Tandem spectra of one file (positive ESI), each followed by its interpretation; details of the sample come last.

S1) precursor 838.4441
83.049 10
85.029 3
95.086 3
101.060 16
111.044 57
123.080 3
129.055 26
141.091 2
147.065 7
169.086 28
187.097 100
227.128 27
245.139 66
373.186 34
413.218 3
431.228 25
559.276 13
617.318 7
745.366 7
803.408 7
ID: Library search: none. No confident formula. Small ions: 147.065 C6H11O4+, 129.055 C6H9O3+, 111.044 C6H7O2+, 101.060 C5H9O2+, 83.049 C5H7O+. Observed at 9.8 min.

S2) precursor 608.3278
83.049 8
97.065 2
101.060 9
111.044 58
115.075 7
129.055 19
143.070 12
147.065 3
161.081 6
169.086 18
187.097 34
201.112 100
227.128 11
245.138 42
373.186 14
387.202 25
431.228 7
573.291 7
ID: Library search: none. No confident formula. Small ions: 161.081 C7H13O4+, 143.070 C7H11O3+, 129.055 C6H9O3+, 115.075 C6H11O2+, 111.044 C6H7O2+, 101.060 C5H9O2+, 83.049 C5H7O+. Observed at 9.6 min.

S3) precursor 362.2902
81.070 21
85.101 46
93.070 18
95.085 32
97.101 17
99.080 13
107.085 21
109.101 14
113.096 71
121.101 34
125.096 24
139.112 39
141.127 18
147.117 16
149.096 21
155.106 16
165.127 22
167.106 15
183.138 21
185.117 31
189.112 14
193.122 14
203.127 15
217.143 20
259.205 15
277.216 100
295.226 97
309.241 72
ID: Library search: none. No confident formula. Small ions: 155.106 C9H15O2+, 149.096 C10H13O+, 147.117 C11H15+, 141.127 C9H17O+, 139.112 C9H15O+, 125.096 C8H13O+, 121.101 C9H13+, 113.096 C7H13O+, 109.101 C8H13+, 107.085 C8H11+, 99.080 C6H11O+, 97.101 C7H13+, 95.085 C7H11+, 93.070 C7H9+, 85.101 C6H13+, 81.070 C6H9+. Observed at 9.6 min.

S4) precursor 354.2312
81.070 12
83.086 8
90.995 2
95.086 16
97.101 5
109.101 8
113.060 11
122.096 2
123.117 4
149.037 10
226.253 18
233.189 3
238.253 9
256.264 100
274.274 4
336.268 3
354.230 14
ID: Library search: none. No confident formula. Small ions: 113.060 C6H9O2+, 109.101 C8H13+, 95.086 C7H11+, 83.086 C6H11+, 81.070 C6H9+. Observed at 9.7 min.

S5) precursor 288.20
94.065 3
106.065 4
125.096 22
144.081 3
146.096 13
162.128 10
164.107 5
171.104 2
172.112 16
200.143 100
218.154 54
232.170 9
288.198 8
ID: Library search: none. No confident formula. Small ions: 125.096 C8H13O+. Observed at 9.8 min.

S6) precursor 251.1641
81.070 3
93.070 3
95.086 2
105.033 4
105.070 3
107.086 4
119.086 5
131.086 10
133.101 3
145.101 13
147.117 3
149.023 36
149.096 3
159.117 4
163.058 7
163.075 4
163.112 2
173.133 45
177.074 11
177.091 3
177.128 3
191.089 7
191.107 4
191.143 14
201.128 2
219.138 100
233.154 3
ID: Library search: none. No confident formula. Small ions: 173.133 C13H17+, 145.101 C11H13+, 131.086 C10H11+, 119.086 C9H11+. Observed at 9.6 min.

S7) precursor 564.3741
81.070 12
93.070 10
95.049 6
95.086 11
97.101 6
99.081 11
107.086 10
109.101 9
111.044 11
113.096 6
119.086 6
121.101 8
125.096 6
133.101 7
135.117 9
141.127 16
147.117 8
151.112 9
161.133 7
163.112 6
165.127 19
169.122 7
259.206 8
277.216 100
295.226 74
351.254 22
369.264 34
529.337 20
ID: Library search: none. No confident formula. Small ions: 169.122 C10H17O2+, 165.127 C11H17O+, 163.112 C11H15O+, 161.133 C12H17+, 151.112 C10H15O+, 147.117 C11H15+, 141.127 C9H17O+, 135.117 C10H15+, 133.101 C10H13+, 125.096 C8H13O+, 121.101 C9H13+, 119.086 C9H11+, 113.096 C7H13O+, 111.044 C6H7O2+, 109.101 C8H13+, 107.086 C8H11+, 99.081 C6H11O+, 97.101 C7H13+, 95.086 C7H11+, 95.049 C6H7O+, 93.070 C7H9+, 81.070 C6H9+. Observed at 9.7 min.

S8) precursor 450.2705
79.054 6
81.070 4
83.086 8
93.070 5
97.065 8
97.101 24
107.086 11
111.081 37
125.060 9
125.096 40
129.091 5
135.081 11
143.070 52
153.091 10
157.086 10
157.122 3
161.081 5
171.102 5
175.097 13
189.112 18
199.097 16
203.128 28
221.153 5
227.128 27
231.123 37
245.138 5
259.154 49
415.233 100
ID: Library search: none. No confident formula. Small ions: 171.102 C9H15O3+, 157.086 C8H13O3+, 153.091 C9H13O2+, 143.070 C7H11O3+, 135.081 C9H11O+, 125.096 C8H13O+, 125.060 C7H9O2+, 111.081 C7H11O+, 107.086 C8H11+, 97.101 C7H13+, 97.065 C6H9O+, 93.070 C7H9+, 83.086 C6H11+, 79.054 C6H7+. Observed at 9.6 min.

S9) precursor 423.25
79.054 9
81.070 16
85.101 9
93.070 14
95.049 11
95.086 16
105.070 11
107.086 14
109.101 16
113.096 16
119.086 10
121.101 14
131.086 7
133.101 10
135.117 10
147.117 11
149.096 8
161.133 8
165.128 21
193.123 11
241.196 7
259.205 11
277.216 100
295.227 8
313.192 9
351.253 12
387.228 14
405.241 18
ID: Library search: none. No confident formula. Small ions: 165.128 C11H17O+, 161.133 C12H17+, 149.096 C10H13O+, 147.117 C11H15+, 135.117 C10H15+, 133.101 C10H13+, 131.086 C10H11+, 121.101 C9H13+, 119.086 C9H11+, 113.096 C7H13O+, 109.101 C8H13+, 107.086 C8H11+, 105.070 C8H9+, 95.086 C7H11+, 95.049 C6H7O+, 93.070 C7H9+, 85.101 C6H13+, 81.070 C6H9+, 79.054 C6H7+. Observed at 9.8 min.

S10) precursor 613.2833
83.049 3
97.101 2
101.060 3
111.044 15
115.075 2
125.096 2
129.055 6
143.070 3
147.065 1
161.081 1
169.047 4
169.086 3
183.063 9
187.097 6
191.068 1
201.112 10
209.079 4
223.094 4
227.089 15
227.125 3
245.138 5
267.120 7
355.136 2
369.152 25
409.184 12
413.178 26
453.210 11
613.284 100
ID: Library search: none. No confident formula. Small ions: 143.070 C7H11O3+, 129.055 C6H9O3+, 125.096 C8H13O+, 115.075 C6H11O2+, 111.044 C6H7O2+, 101.060 C5H9O2+, 97.101 C7H13+, 83.049 C5H7O+. Observed at 9.6 min.

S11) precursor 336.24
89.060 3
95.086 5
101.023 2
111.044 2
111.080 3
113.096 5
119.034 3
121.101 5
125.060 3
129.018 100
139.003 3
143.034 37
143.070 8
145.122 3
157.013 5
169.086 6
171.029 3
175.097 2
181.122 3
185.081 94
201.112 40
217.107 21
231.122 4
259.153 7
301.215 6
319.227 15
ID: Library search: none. No confident formula. Small ions: 129.018 C5H5O4+, 113.096 C7H13O+, 95.086 C7H11+. Observed at 9.7 min.

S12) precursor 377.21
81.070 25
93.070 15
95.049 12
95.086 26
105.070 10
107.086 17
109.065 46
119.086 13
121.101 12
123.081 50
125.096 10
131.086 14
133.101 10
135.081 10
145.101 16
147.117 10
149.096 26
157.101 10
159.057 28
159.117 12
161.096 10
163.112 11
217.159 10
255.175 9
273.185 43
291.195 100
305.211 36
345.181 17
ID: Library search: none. No confident formula. Small ions: 163.112 C11H15O+, 159.117 C12H15+, 157.101 C12H13+, 149.096 C10H13O+, 147.117 C11H15+, 145.101 C11H13+, 135.081 C9H11O+, 133.101 C10H13+, 131.086 C10H11+, 125.096 C8H13O+, 123.081 C8H11O+, 121.101 C9H13+, 119.086 C9H11+, 109.065 C7H9O+, 107.086 C8H11+, 105.070 C8H9+, 95.086 C7H11+, 95.049 C6H7O+, 93.070 C7H9+, 81.070 C6H9+. Observed at 9.8 min.

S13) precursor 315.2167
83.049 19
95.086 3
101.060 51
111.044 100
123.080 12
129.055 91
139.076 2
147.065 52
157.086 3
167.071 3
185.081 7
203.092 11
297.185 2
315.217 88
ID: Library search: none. No confident formula. Small ions: 147.065 C6H11O4+, 129.055 C6H9O3+, 123.080 C8H11O+, 111.044 C6H7O2+, 101.060 C5H9O2+, 83.049 C5H7O+. Observed at 9.7 min.

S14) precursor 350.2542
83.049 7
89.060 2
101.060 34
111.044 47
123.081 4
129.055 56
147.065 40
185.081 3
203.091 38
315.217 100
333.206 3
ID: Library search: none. No confident formula. Small ions: 147.065 C6H11O4+, 129.055 C6H9O3+, 111.044 C6H7O2+, 101.060 C5H9O2+, 83.049 C5H7O+. Observed at 9.7 min.

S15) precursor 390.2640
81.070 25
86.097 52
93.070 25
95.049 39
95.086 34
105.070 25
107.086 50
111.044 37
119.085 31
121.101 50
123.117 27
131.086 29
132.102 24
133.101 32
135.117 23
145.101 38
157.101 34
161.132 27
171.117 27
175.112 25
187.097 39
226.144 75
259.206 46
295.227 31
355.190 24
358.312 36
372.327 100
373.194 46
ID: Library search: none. No confident formula. Small ions: 171.117 C13H15+, 161.132 C12H17+, 157.101 C12H13+, 145.101 C11H13+, 135.117 C10H15+, 133.101 C10H13+, 132.102 C6H14NO2+, 131.086 C10H11+, 123.117 C9H15+, 121.101 C9H13+, 119.085 C9H11+, 111.044 C6H7O2+, 107.086 C8H11+, 105.070 C8H9+, 95.086 C7H11+, 95.049 C6H7O+, 93.070 C7H9+, 86.097 C5H12N+, 81.070 C6H9+. Often a marker: 86.097 (leucine or isoleucine immonium); isomers are possible. Observed at 9.6 min.

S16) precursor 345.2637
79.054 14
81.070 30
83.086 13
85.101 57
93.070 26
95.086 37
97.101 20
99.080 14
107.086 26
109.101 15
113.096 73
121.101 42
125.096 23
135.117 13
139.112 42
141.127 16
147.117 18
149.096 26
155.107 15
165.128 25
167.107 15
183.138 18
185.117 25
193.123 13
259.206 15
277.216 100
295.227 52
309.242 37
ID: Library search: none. No confident formula. Small ions: 155.107 C9H15O2+, 141.127 C9H17O+, 139.112 C9H15O+, 135.117 C10H15+, 125.096 C8H13O+, 121.101 C9H13+, 113.096 C7H13O+, 109.101 C8H13+, 107.086 C8H11+, 99.080 C6H11O+, 97.101 C7H13+, 95.086 C7H11+, 93.070 C7H9+, 85.101 C6H13+, 83.086 C6H11+, 81.070 C6H9+, 79.054 C6H7+. Observed at 9.6 min.

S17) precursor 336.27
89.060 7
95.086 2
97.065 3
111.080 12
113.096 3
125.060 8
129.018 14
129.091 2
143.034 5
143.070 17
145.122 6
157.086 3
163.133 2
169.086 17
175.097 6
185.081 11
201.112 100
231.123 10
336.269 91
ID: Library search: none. No confident formula. Small ions: 129.018 C5H5O4+, 125.060 C7H9O2+, 111.080 C7H11O+, 89.060 C4H9O2+. Observed at 9.7 min.

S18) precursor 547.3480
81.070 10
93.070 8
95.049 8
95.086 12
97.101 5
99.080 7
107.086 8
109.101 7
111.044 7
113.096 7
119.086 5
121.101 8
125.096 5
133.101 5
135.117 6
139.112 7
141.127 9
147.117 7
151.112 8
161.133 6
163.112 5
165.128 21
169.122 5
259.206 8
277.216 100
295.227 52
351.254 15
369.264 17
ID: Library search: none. No confident formula. Small ions: 169.122 C10H17O2+, 165.128 C11H17O+, 161.133 C12H17+, 151.112 C10H15O+, 147.117 C11H15+, 141.127 C9H17O+, 139.112 C9H15O+, 135.117 C10H15+, 133.101 C10H13+, 125.096 C8H13O+, 121.101 C9H13+, 113.096 C7H13O+, 111.044 C6H7O2+, 109.101 C8H13+, 107.086 C8H11+, 99.080 C6H11O+, 97.101 C7H13+, 95.086 C7H11+, 95.049 C6H7O+, 93.070 C7H9+, 81.070 C6H9+. Observed at 9.7 min.

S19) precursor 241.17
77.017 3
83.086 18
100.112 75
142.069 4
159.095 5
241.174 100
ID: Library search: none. No confident formula. Small ions: 83.086 C6H11+. Observed at 9.7 min.

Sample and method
Source given for the study: environmental samples
Instrument: Q Exactive
Study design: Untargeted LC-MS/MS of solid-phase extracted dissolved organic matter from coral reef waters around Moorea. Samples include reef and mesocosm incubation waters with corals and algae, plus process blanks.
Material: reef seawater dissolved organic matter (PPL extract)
Setting: coral reef, Moorea
Extract: solid-phase extraction (PPL)
Study: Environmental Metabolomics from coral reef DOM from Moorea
